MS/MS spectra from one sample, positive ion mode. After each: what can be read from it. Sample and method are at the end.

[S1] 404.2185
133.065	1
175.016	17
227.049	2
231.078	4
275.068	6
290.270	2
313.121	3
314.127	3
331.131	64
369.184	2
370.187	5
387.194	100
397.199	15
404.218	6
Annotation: Candidate ion formulas, none certain: C24H31NNaO3+ 0.12. It comes off at 48 s.

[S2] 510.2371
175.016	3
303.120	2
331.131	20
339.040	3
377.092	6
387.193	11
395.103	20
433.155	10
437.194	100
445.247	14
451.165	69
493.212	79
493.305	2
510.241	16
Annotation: Neutral losses: NH3 to 493.212, C3H9N to 451.165. It comes off at 49 s.

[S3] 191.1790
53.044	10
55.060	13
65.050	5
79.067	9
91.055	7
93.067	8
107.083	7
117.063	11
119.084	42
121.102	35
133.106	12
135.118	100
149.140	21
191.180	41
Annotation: Composition C14H23+; not identified further. This scan alone may not settle the call. It comes off at 50 s.

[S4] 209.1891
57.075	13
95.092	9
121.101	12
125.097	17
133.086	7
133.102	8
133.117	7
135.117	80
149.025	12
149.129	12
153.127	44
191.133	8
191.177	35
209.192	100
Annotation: Neutral losses: C4H8 to 153.127. Small ions: 135.117 C10H15+, 125.097 C8H13O+, 121.101 C9H13+. It comes off at 50 s.

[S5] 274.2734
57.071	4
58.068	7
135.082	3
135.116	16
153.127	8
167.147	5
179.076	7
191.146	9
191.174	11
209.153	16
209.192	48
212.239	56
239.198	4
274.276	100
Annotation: Best ion formula, uncertain: C16H36NO2+. This scan alone may not settle the call. It comes off at 50 s.

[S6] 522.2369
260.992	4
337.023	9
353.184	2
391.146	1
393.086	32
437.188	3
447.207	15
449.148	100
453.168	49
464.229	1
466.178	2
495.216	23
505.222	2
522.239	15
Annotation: Candidate ion formulas, none certain: C23H40NO10S+ 0.68. Assuming C23H40NO10S+: fragments: 449.148 C19H29O10S+, 447.207 C21H35O8S+, 393.086 C15H21O10S+, 337.023 C11H13O10S+, 260.992 C5H9O10S+. It comes off at 51 s.

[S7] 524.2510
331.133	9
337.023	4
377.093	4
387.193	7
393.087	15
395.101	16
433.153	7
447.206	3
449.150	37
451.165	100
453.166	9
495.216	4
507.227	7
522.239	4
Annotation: Best ion formula, uncertain: C26H38NO10+. Another ion of the same compound would help confirm this. Much of the strong signal is not assigned to this ion. It comes off at 51 s.

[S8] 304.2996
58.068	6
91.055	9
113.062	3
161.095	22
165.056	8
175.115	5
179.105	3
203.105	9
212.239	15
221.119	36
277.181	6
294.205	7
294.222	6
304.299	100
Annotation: Best ion formula, uncertain: C21H38N+. This scan alone may not settle the call. It comes off at 53 s.

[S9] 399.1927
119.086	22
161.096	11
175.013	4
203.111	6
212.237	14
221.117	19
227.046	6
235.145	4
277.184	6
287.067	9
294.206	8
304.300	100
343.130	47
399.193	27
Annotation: Neutral losses: C4H8 to 343.130. Small ions: 119.086 C9H11+. It comes off at 53 s.

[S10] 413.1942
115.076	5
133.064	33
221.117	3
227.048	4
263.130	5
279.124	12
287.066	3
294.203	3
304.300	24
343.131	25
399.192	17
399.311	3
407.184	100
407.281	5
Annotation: Best ion formula, uncertain: C24H29O6+. This scan alone may not settle the call. Much of the strong signal is not assigned to this ion. It comes off at 53 s.

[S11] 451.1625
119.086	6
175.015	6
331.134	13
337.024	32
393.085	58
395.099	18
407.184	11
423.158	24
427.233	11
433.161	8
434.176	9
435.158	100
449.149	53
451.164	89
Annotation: Neutral losses: C4H8 to 395.099. Small ions: 119.086 C9H11+. It comes off at 54 s.

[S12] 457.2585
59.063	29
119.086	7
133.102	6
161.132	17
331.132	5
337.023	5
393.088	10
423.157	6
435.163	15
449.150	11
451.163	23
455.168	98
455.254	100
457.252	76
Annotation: Small ions: 161.132 C12H17+, 133.102 C10H13+, 119.086 C9H11+. It comes off at 54 s.

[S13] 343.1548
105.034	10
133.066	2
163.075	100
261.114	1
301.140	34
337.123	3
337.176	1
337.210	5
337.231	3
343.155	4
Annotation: [M+H]+ of C20H22O5; best candidate, uncertain: Di(propylene glycol) dibenzoate, CC(COCC(C)OC(=O)c1ccccc1)OC(=O)c1ccccc1. Class: Benzene and substituted derivatives. Confidence 0.66. It comes off at 56 s.
Chance of each structure for C20H22O5 [M+H]+: Di(propylene glycol) dibenzoate, CC(COCC(C)OC(=O)c1ccccc1)OC(=O)c1ccccc1 66%; 2-(2-benzoyloxypropoxy)propyl benzoate, CC(COC(=O)c1ccccc1)OCC(C)OC(=O)c1ccccc1 9%; 3-(3-benzoyloxypropoxy)propyl benzoate, O=C(OCCCOCCCOC(=O)c1ccccc1)c1ccccc1 8%; 2-(1-benzoyloxypropan-2-yloxy)propyl benzoate, CC(COC(=O)c1ccccc1)OC(C)COC(=O)c1ccccc1 8%; none of these 9%
Peak formulas, by exact mass: m/z 105.034 C7H5O+; m/z 163.075 C10H11O2+ loss of C10H12O3; m/z 343.155 C20H23O5+ precursor

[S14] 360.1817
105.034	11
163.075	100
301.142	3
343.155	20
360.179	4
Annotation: Tentatively Di(propylene glycol) dibenzoate, CC(COCC(C)OC(=O)c1ccccc1)OC(=O)c1ccccc1 or a related isomer (C20H22O5, [M+NH4]+). Confidence 0.58. It comes off at 56 s.
Chance of each structure for C20H22O5 [M+NH4]+: Di(propylene glycol) dibenzoate, CC(COCC(C)OC(=O)c1ccccc1)OC(=O)c1ccccc1 40%; 3-(3-benzoyloxypropoxy)propyl benzoate, O=C(OCCCOCCCOC(=O)c1ccccc1)c1ccccc1 8%; 2-(2-benzoyloxypropoxy)propyl benzoate, CC(COC(=O)c1ccccc1)OCC(C)OC(=O)c1ccccc1 4%; 2-(1-benzoyloxypropan-2-yloxy)propyl benzoate, CC(COC(=O)c1ccccc1)OC(C)COC(=O)c1ccccc1 3%; none of these 45%
Peak formulas, by exact mass: m/z 105.034 C7H5O+; m/z 163.075 C10H11O2+ loss of C10H15NO3; m/z 343.155 C20H23O5+ loss of NH3; m/z 360.179 C20H26NO5+ precursor

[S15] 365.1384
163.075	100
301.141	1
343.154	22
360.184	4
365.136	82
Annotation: [M+Na]+ of C20H22O5; best candidate, uncertain: Di(propylene glycol) dibenzoate, CC(COCC(C)OC(=O)c1ccccc1)OC(=O)c1ccccc1. Another ion of the same compound would help confirm this. Confidence 0.58. It comes off at 56 s.
Peak formulas, by exact mass: m/z 163.075 C10H11O2+; m/z 365.136 C20H22NaO5+ precursor

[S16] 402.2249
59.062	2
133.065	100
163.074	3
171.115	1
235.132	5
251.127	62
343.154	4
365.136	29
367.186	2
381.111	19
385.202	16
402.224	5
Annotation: Best ion formula, uncertain: C23H32NO5+. Confidence 0.67. It comes off at 56 s.
Peak formulas, by exact mass: m/z 133.065 C9H9O+; m/z 235.132 C14H19O3+ loss of C9H13NO2; m/z 251.127 C14H19O4+ loss of C9H13NO; m/z 385.202 C23H29O5+ loss of NH3; m/z 402.224 C23H32NO5+ precursor

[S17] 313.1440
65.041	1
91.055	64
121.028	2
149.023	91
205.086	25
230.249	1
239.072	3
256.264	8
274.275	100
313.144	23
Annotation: Likely Benzyl butyl phthalate, CCCCOC(=O)c1ccccc1C(=O)OCc1ccccc1 or a close isomer (C19H20O4, [M+H]+). Class: Benzene and substituted derivatives. Confidence 0.78. It comes off at 60 s.
Chance of each structure for C19H20O4 [M+H]+: Benzyl butyl phthalate, CCCCOC(=O)c1ccccc1C(=O)OCc1ccccc1 78%; none of these 22%
Peak formulas, by exact mass: m/z 91.055 C7H7+; m/z 149.023 C8H5O3+ loss of C11H16O; m/z 205.086 C12H13O3+ loss of C7H8O; m/z 313.144 C19H21O4+ precursor

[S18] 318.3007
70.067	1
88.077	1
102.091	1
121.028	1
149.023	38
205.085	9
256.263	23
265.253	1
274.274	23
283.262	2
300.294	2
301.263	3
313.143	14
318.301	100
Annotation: Composition C18H40NO3+; not identified further. It comes off at 61 s.

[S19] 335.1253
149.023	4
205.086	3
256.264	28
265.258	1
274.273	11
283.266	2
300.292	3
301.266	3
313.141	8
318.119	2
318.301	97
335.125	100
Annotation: Composition C19H20NaO4+; not identified further. Another ion of the same compound would help confirm this. Much of the strong signal is not assigned to this ion. It comes off at 61 s.

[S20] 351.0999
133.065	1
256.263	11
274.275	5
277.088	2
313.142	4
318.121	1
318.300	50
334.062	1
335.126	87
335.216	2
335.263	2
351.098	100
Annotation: Composition C19H20KO4+; not identified further. Another ion of the same compound would help confirm this. Much of the strong signal is not assigned to this ion. It comes off at 61 s.

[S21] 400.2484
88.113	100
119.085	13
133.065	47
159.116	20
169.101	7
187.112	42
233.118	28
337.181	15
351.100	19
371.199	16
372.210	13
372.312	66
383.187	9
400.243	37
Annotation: Small ions: 169.101 C13H13+, 159.116 C12H15+, 119.085 C9H11+, 88.113 C5H14N+. It comes off at 62 s.

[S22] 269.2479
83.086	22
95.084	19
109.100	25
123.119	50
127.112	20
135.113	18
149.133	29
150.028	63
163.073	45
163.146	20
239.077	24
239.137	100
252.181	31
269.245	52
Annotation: Small ions: 127.112 C8H15O+, 83.086 C6H11+. It comes off at 63 s.

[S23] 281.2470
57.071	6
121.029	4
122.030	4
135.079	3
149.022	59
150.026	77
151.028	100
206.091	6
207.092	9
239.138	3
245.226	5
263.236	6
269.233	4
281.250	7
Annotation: Best ion formula, uncertain: C18H33O2+. Another ion of the same compound would help confirm this. Much of the strong signal is not assigned to this ion. It comes off at 63 s.

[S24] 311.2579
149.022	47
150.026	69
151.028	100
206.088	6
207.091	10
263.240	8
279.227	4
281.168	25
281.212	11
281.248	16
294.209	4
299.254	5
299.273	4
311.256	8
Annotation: Best ion formula, uncertain: C19H35O3+. This scan alone may not settle the call. Much of the strong signal is not assigned to this ion. It comes off at 64 s.

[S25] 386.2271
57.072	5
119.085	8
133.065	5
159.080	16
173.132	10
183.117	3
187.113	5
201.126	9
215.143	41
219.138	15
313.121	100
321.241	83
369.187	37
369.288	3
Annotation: Small ions: 173.132 C13H17+, 119.085 C9H11+. It comes off at 64 s.

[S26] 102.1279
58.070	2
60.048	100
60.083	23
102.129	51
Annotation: Best ion formula, uncertain: C6H16N+. Much of the strong signal is not assigned to this ion. It comes off at 65 s.

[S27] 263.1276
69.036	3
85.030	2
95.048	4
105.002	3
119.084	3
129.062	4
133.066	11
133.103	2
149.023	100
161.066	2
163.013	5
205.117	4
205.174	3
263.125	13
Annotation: Ion C15H19O4+, likely [M+H]+ of C15H18O4; structure open. This scan alone may not settle the call. Confidence 0.87. It comes off at 66 s.
Peak formulas, by exact mass: m/z 149.023 C8H5O3+ loss of C7H14O; m/z 263.125 C15H19O4+ precursor

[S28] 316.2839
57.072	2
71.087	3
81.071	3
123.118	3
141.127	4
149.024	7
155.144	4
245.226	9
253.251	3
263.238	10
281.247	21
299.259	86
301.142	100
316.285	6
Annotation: Ion C18H38NO3+, likely [M+NH4]+ of C18H34O3; structure open. Confidence 0.98. It comes off at 66 s.
Peak formulas, by exact mass: m/z 245.226 C18H29+ loss of H9NO3; m/z 263.238 C18H31O+ loss of 2 H2O + NH3; m/z 281.247 C18H33O2+ loss of H2O + NH3; m/z 299.259 C18H35O3+ loss of NH3; m/z 316.285 C18H38NO3+ precursor

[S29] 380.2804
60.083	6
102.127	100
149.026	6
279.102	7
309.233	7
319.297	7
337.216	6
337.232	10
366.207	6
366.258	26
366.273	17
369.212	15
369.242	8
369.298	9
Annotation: Best ion formula, uncertain: C22H38NO4+. Class: Benzene and substituted derivatives. Confidence 0.84. It comes off at 69 s.
Peak formulas, by exact mass: m/z 102.127 C6H16N+

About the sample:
Species: Mus musculus
Sample metadata: genotype: wild type; material: retinal tissue; time: 1 year old
Project: Metabolomics Workbench ST000682 - GNPS - Retinal tissue knockout to study efflux of cholesterol (AGCA1/G1 double KO - TY and LysM cre) - part II
MassIVE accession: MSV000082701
